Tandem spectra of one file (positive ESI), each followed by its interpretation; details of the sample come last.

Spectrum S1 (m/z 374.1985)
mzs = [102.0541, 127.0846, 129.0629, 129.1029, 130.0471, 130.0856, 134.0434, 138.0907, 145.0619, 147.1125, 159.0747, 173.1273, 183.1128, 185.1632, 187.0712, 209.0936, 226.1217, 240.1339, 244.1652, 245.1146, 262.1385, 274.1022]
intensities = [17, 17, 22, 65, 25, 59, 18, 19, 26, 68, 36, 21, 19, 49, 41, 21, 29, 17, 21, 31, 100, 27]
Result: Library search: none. Formula: undetermined. Low-mass fragments fit 102.0541 C4H8NO2+. tR 0.4 min.

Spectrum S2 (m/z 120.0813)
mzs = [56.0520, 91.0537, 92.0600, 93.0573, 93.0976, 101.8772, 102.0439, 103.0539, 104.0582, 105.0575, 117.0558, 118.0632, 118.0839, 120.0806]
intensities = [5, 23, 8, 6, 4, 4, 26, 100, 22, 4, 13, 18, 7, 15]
ion = ["", "C7H7+ (loss of CH3N)", "", "", "", "", "", "C8H7+ (loss of NH3)", "", "", "", "", "", ""]
Result: Best ion formula, uncertain: C8H10N+. A better scan would help confirm this. Estimated probability 0.86. tR 0.5 min.

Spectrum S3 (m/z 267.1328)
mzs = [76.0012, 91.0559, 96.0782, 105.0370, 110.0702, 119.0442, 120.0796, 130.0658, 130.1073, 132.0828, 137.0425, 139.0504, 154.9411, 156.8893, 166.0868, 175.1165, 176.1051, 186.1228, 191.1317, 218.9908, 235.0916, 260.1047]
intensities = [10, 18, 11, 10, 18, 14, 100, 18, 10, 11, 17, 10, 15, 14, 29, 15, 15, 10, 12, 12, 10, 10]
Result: Best ion formula, uncertain: C13H19N2O4+. A better scan would help confirm this. tR 1.0 min.

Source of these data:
Species: Mus musculus
Mass spectrometer: maXis
Study design: Control mouse dataset with aqueous (A) and organic (B) extraction fractions of numbered samples, plus chow, stool, control and QC samples. Runs are triplicate injections of each sample.
Preparation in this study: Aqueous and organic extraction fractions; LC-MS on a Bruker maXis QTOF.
Run details: extract: aqueous
Title: Mouse dataset
